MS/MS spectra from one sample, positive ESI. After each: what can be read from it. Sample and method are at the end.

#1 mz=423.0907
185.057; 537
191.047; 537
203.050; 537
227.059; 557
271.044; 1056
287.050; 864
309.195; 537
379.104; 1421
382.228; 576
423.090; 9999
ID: Ion formula probably C17H20NaO11+. A better scan would help confirm this. Retention 2.3 min.

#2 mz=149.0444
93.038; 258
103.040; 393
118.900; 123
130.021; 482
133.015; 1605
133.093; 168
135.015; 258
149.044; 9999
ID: Ion formula probably C5H9O5+. A better scan would help confirm this. Retention 2.4 min.

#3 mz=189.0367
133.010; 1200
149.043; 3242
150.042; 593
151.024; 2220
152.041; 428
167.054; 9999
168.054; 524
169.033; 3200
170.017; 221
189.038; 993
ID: Likely siloxane background ion. (p = 0.95). Retention 2.4 min.

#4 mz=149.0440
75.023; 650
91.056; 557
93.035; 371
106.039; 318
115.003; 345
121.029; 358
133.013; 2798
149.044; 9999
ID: Ion formula probably C5H9O5+. A better scan would help confirm this. (p = 0.83). Retention 2.4 min.
Structure candidates for C5H8O5 [M+H]+, most likely first: Ribono-1,4-lactone, O=C1OC(CO)C(O)C1O: 0.13; not listed: 0.87
Annotated peaks: 115.003 C4H3O4+ (CH6O lost); 133.013 C4H5O5+ (CH4 lost); 149.044 C5H9O5+ precursor

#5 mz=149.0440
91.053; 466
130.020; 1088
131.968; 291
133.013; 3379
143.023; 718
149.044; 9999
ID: Ion formula probably C5H9O5+. A better scan would help confirm this. (p = 0.83). Retention 2.4 min.
Structure candidates for C5H8O5 [M+H]+, most likely first: Ribono-1,4-lactone, O=C1OC(CO)C(O)C1O: 0.13; not listed: 0.87
Annotated peaks: 133.013 C4H5O5+ (CH4 lost); 149.044 C5H9O5+ precursor

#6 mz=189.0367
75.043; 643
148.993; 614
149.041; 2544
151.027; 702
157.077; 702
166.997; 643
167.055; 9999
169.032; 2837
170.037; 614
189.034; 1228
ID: Likely siloxane background ion. (p = 0.95). Retention 2.4 min.

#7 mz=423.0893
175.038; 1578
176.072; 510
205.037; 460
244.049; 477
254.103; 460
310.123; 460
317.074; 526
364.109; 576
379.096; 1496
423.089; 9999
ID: Ion formula probably C17H20NaO11+. A better scan would help confirm this. Retention 2.4 min.

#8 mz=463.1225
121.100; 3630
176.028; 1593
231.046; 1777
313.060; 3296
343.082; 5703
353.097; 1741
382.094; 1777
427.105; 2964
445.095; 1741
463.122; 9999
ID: Ion formula C22H23O11+; adduct and structure open. A better scan would help confirm this. Retention 2.4 min.

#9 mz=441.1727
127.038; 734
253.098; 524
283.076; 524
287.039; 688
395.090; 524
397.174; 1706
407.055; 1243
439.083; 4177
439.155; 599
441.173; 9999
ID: Ion formula probably C19H30NaO10+. A better scan would help confirm this. Retention 2.5 min.

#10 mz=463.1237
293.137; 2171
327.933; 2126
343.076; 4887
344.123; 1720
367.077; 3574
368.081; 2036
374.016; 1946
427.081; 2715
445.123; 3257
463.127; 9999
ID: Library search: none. Formula: undetermined. Retention 2.5 min.

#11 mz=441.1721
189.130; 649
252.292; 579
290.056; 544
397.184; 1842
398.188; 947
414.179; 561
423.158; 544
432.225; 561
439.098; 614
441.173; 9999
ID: Ion formula probably C19H30NaO10+. A better scan would help confirm this. Retention 2.5 min.

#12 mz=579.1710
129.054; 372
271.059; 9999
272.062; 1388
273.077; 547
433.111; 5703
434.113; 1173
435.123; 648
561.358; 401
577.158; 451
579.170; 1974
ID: Tentatively Isorhoifolin, CC1OC(OCC2OC(Oc3cc(O)c4c(=O)cc(-c5ccc(O)cc5)oc4c3)C(O)C(O)C2O)C(O)C(O)C1O or a related isomer (C27H30O14, [M+H]+). (p = 0.67). Retention 2.5 min.
Structure candidates for C27H30O14 [M+H]+, most likely first: Isorhoifolin, CC1OC(OCC2OC(Oc3cc(O)c4c(=O)cc(-c5ccc(O)cc5)oc4c3)C(O)C(O)C2O)C(O)C(O)C1O: 0.67; not listed: 0.33
Annotated peaks: 271.059 C15H11O5+; 273.077 C15H13O5+; 433.111 C21H21O10+; 579.170 C27H31O14+ precursor

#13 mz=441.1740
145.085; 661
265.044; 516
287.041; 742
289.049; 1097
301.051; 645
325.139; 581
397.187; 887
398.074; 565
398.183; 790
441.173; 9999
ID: Ion formula probably C19H30NaO10+. A better scan would help confirm this. (p = 0.81). Retention 2.5 min.
Annotated peaks: 145.085 C7H13O3+; 287.041 C11H11O9+; 289.049 C9H14NaO9+; 441.173 C19H30NaO10+ precursor

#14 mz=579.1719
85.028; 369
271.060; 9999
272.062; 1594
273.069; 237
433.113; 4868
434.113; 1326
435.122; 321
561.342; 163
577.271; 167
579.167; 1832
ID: Tentatively Isorhoifolin, CC1OC(OCC2OC(Oc3cc(O)c4c(=O)cc(-c5ccc(O)cc5)oc4c3)C(O)C(O)C2O)C(O)C(O)C1O or a related isomer (C27H30O14, [M+H]+). (p = 0.68). Retention 2.6 min.
Structure candidates for C27H30O14 [M+H]+, most likely first: Isorhoifolin, CC1OC(OCC2OC(Oc3cc(O)c4c(=O)cc(-c5ccc(O)cc5)oc4c3)C(O)C(O)C2O)C(O)C(O)C1O: 0.68; not listed: 0.32
Annotated peaks: 271.060 C15H11O5+; 433.113 C21H21O10+; 579.167 C27H31O14+ precursor

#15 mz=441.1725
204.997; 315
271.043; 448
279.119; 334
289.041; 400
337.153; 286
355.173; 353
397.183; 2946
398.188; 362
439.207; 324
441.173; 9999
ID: Ion formula probably C19H30NaO10+. (p = 0.67). Retention 2.6 min.
Annotated peaks: 204.997 C6H5O8+; 279.119 C13H20NaO5+; 397.183 C18H30NaO8+ (CO2 lost); 441.173 C19H30NaO10+ precursor

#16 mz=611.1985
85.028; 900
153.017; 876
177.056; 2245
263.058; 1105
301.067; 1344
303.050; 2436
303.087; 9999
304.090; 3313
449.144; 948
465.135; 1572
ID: Tentatively Hesperidin, COc1ccc(C2CC(=O)c3c(O)cc(OC4OC(COC5OC(C)C(O)C(O)C5O)C(O)C(O)C4O)cc3O2)cc1O or a related isomer (C28H34O15, [M+H]+). Class: Flavonoids. (p = 0.64). Retention 2.6 min.
Structure candidates for C28H34O15 [M+H]+, most likely first: Hesperidin, COc1ccc(C2CC(=O)c3c(O)cc(OC4OC(COC5OC(C)C(O)C(O)C5O)C(O)C(O)C4O)cc3O2)cc1O: 0.64; Clematin, COc1cc(C2CC(=O)c3c(O)cc(OC4OC(COC5OC(C)C(O)C(O)C5O)C(O)C(O)C4O)cc3O2)ccc1O: 0.04; Neohesperidin, COc1ccc(C2CC(=O)c3c(O)cc(OC4OC(CO)C(O)C(O)C4OC4OC(C)C(O)C(O)C4O)cc3O2)cc1O: 0.04; COc1ccc(C=CC(=O)c2c(O)cc(OC3OC(CO)C(O)C(O)C3OC3OC(C)C(O)C(O)C3O)cc2O)cc1O: 0.03; not listed: 0.25
Annotated peaks: 85.028 C4H5O2+; 153.017 C7H5O4+; 263.058 C6H15O11+; 301.067 C16H13O6+; 303.050 C15H11O7+; 303.087 C16H15O6+; 449.144 C22H25O10+; 465.135 C22H25O11+

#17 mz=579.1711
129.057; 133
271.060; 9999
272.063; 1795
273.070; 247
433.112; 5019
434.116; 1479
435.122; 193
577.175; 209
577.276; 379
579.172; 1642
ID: Tentatively Isorhoifolin, CC1OC(OCC2OC(Oc3cc(O)c4c(=O)cc(-c5ccc(O)cc5)oc4c3)C(O)C(O)C2O)C(O)C(O)C1O or a related isomer (C27H30O14, [M+H]+). (p = 0.68). Retention 2.6 min.
Structure candidates for C27H30O14 [M+H]+, most likely first: Isorhoifolin, CC1OC(OCC2OC(Oc3cc(O)c4c(=O)cc(-c5ccc(O)cc5)oc4c3)C(O)C(O)C2O)C(O)C(O)C1O: 0.68; not listed: 0.32
Annotated peaks: 271.060 C15H11O5+; 433.112 C21H21O10+; 579.172 C27H31O14+ precursor

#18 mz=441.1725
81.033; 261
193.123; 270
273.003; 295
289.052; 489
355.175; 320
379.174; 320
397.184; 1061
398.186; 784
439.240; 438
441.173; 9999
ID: Ion formula probably C19H30NaO10+. A better scan would help confirm this. (p = 0.82). Retention 2.6 min.
Annotated peaks: 81.033 C5H5O+; 193.123 C12H17O2+; 355.175 C18H27O7+ (CH3NaO3 lost); 379.174 C18H28NaO7+ (CH2O3 lost); 397.184 C18H30NaO8+ (CO2 lost); 441.173 C19H30NaO10+ precursor

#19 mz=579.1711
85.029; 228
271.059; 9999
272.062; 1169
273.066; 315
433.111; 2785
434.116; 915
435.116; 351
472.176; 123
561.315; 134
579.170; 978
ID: Tentatively Isorhoifolin, CC1OC(OCC2OC(Oc3cc(O)c4c(=O)cc(-c5ccc(O)cc5)oc4c3)C(O)C(O)C2O)C(O)C(O)C1O or a related isomer (C27H30O14, [M+H]+). (p = 0.68). Retention 2.6 min.
Structure candidates for C27H30O14 [M+H]+, most likely first: Isorhoifolin, CC1OC(OCC2OC(Oc3cc(O)c4c(=O)cc(-c5ccc(O)cc5)oc4c3)C(O)C(O)C2O)C(O)C(O)C1O: 0.68; not listed: 0.32
Annotated peaks: 271.059 C15H11O5+; 433.111 C21H21O10+; 579.170 C27H31O14+ precursor

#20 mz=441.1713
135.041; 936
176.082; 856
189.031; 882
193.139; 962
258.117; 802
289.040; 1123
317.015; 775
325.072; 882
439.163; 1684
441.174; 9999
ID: Ion formula probably C19H30NaO10+. A better scan would help confirm this. Retention 2.6 min.

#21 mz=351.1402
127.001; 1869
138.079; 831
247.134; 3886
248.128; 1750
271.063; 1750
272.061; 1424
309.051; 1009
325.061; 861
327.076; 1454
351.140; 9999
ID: Ion formula probably C16H24NaO7+. A better scan would help confirm this. Retention 2.6 min.

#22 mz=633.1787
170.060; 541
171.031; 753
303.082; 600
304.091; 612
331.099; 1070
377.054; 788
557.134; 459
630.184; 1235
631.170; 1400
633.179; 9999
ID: Ion formula C28H34NaO15+; adduct and structure open. A better scan would help confirm this. (p = 0.98). Retention 2.6 min.

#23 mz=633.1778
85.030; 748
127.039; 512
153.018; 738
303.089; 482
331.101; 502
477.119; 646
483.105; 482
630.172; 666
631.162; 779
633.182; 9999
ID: Ion formula probably C28H34NaO15+. (p = 0.87). Retention 2.6 min.
Structure candidates for C28H34O15 [M+Na]+, most likely first: Hesperidin, COc1ccc(C2CC(=O)c3c(O)cc(OC4OC(COC5OC(C)C(O)C(O)C5O)C(O)C(O)C4O)cc3O2)cc1O: 0.10; COc1ccc(C2CC(=O)c3c(O)cc(OC4OC(CO)C(OC5OC(C)C(O)C(O)C5O)C(O)C4O)cc3O2)cc1O: 0.05; COc1ccc(C2CC(=O)c3c(O)cc(OC4OCC(O)(COC5OC(C)C(O)C(O)C5O)C(O)C4O)cc3O2)cc1O: 0.04; Neohesperidin, COc1ccc(C2CC(=O)c3c(O)cc(OC4OC(CO)C(O)C(O)C4OC4OC(C)C(O)C(O)C4O)cc3O2)cc1O: 0.03; not listed: 0.78
Annotated peaks: 127.039 C6H7O3+; 153.018 C7H5O4+; 303.089 C9H19O11+; 633.182 C28H34NaO15+ precursor

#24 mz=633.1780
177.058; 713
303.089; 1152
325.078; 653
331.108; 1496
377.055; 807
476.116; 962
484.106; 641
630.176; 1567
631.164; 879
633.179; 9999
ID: Ion formula probably C28H34NaO15+. (p = 0.59). Retention 2.7 min.
Annotated peaks: 303.089 C9H19O11+; 325.078 C11H17O11+; 633.179 C28H34NaO15+ precursor

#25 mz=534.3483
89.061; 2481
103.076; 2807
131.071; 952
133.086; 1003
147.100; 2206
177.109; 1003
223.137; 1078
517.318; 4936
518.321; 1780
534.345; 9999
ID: Ion formula probably C23H52NO12+. Retention 2.7 min.

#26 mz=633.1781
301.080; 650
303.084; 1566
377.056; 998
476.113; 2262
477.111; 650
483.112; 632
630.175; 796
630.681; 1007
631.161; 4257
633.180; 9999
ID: Ion formula probably C28H34NaO15+. (p = 0.62). Retention 2.7 min.
Structure candidates for C28H34O15 [M+Na]+, most likely first: COc1ccc(C2CC(=O)c3c(O)cc(OC4OC(CO)C(OC5OC(C)C(O)C(O)C5O)C(O)C4O)cc3O2)cc1O: 0.05; COc1ccc(C2CC(=O)c3c(O)cc(OC4OCC(O)(COC5OC(C)C(O)C(O)C5O)C(O)C4O)cc3O2)cc1O: 0.04; Clematin, COc1cc(C2CC(=O)c3c(O)cc(OC4OC(COC5OC(C)C(O)C(O)C5O)C(O)C(O)C4O)cc3O2)ccc1O: 0.04; Hesperidin, COc1ccc(C2CC(=O)c3c(O)cc(OC4OC(COC5OC(C)C(O)C(O)C5O)C(O)C(O)C4O)cc3O2)cc1O: 0.04; not listed: 0.83
Annotated peaks: 301.080 C18H14NaO3+; 377.056 C10H17O15+; 633.180 C28H34NaO15+ precursor

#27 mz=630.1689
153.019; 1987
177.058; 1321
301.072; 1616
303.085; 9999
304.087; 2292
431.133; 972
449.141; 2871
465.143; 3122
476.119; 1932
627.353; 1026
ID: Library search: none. Formula candidates: C26H32NO17+ (92% of fragment height). Retention 2.7 min.

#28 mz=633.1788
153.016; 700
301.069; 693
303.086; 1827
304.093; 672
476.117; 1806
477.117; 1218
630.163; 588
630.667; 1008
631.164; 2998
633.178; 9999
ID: Ion formula probably C28H34NaO15+. (p = 0.81). Retention 2.7 min.
Structure candidates for C28H34O15 [M+Na]+, most likely first: Hesperidin, COc1ccc(C2CC(=O)c3c(O)cc(OC4OC(COC5OC(C)C(O)C(O)C5O)C(O)C(O)C4O)cc3O2)cc1O: 0.10; COc1ccc(C2CC(=O)c3c(O)cc(OC4OCC(O)(COC5OC(C)C(O)C(O)C5O)C(O)C4O)cc3O2)cc1O: 0.08; COc1c(O)cc(C2CC(=O)c3ccc(OC4OC(COC5OC(C)C(O)C(O)C5O)C(O)C(O)C4O)cc3O2)cc1O: 0.06; COc1ccc(C2CC(=O)c3c(O)cc(OC4OC(CO)C(OC5OC(C)C(O)C(O)C5O)C(O)C4O)cc3O2)cc1O: 0.05; COc1cc(O)cc(C2CC(=O)c3c(O)cc(OC4OC(CO)C(O)C(O)C4OC4OC(C)C(O)C(O)C4O)cc3O2)c1: 0.05; not listed: 0.66
Annotated peaks: 153.016 C5H6NaO4+; 633.178 C28H34NaO15+ precursor

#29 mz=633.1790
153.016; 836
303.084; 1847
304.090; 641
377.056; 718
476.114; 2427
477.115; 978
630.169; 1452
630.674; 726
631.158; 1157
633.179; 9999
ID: Likely Hesperidin, COc1ccc(C2CC(=O)c3c(O)cc(OC4OC(COC5OC(C)C(O)C(O)C5O)C(O)C(O)C4O)cc3O2)cc1O or a close isomer (C28H34O15, [M+Na]+). A better scan would help confirm this. (p = 0.87). Retention 2.7 min.
Structure candidates for C28H34O15 [M+Na]+, most likely first: Hesperidin, COc1ccc(C2CC(=O)c3c(O)cc(OC4OC(COC5OC(C)C(O)C(O)C5O)C(O)C(O)C4O)cc3O2)cc1O: 0.40; Clematin, COc1cc(C2CC(=O)c3c(O)cc(OC4OC(COC5OC(C)C(O)C(O)C5O)C(O)C(O)C4O)cc3O2)ccc1O: 0.14; COc1cc(C2CC(=O)c3c(O)cc(OC4OC(CO)C(O)C(O)C4OC4OC(C)C(O)C(O)C4O)cc3O2)ccc1O: 0.09; Neohesperidin, COc1ccc(C2CC(=O)c3c(O)cc(OC4OC(CO)C(O)C(O)C4OC4OC(C)C(O)C(O)C4O)cc3O2)cc1O: 0.07; COc1ccc(C2CC(=O)c3c(O)cc(OC4OC(CO)C(OC5OC(C)C(O)C(O)C5O)C(O)C4O)cc3O2)cc1O: 0.03; not listed: 0.27
Annotated peaks: 153.016 C5H6NaO4+; 377.056 C10H17O15+; 633.179 C28H34NaO15+ precursor

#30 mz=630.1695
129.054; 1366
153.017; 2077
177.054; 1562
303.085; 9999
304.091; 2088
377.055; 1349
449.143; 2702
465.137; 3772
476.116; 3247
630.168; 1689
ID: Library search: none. Formula candidates: C26H32NO17+ (93% of fragment height). Retention 2.7 min.

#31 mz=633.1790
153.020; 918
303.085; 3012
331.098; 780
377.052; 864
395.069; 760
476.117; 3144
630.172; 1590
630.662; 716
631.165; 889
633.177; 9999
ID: Likely COc1cc(C2CC(=O)c3c(O)cc(OC4OC(CO)C(O)C(O)C4OC4OC(C)C(O)C(O)C4O)cc3O2)ccc1O or a close isomer (C28H34O15, [M+Na]+). (p = 0.79). Retention 2.8 min.
Structure candidates for C28H34O15 [M+Na]+, most likely first: Hesperidin, COc1ccc(C2CC(=O)c3c(O)cc(OC4OC(COC5OC(C)C(O)C(O)C5O)C(O)C(O)C4O)cc3O2)cc1O: 0.30; Neohesperidin, COc1ccc(C2CC(=O)c3c(O)cc(OC4OC(CO)C(O)C(O)C4OC4OC(C)C(O)C(O)C4O)cc3O2)cc1O: 0.09; Clematin, COc1cc(C2CC(=O)c3c(O)cc(OC4OC(COC5OC(C)C(O)C(O)C5O)C(O)C(O)C4O)cc3O2)ccc1O: 0.07; COc1cc(C2CC(=O)c3c(O)cc(OC4OC(CO)C(O)C(O)C4OC4OC(C)C(O)C(O)C4O)cc3O2)ccc1O: 0.05; COc1ccc(C=CC(=O)c2c(O)cc(OC3OC(CO)C(O)C(O)C3OC3OC(C)C(O)C(O)C3O)cc2O)cc1O: 0.04; not listed: 0.45
Annotated peaks: 395.069 C19H16NaO8+; 633.177 C28H34NaO15+ precursor

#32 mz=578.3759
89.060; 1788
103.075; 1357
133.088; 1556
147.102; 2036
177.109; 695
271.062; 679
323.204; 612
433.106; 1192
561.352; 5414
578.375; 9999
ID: Ion formula probably C25H56NO13+. Retention 2.8 min.

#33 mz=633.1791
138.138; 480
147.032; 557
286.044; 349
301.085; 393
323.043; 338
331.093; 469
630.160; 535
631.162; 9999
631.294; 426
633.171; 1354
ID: Ion formula probably C28H34NaO15+. Retention 2.8 min.

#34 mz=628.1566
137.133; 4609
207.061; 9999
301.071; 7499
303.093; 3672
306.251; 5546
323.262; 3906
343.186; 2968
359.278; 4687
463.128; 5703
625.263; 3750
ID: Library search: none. Formula: undetermined. Small ions: 137.133 C10H17+. Retention 2.8 min.

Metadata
Source: Citrus sinensis
Mass spectrometer: maXis 4G
Material: leaf
Extract: ethanol (100%)
Project: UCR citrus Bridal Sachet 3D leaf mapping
Keywords: citrus, orange, HLB, greening, leaf
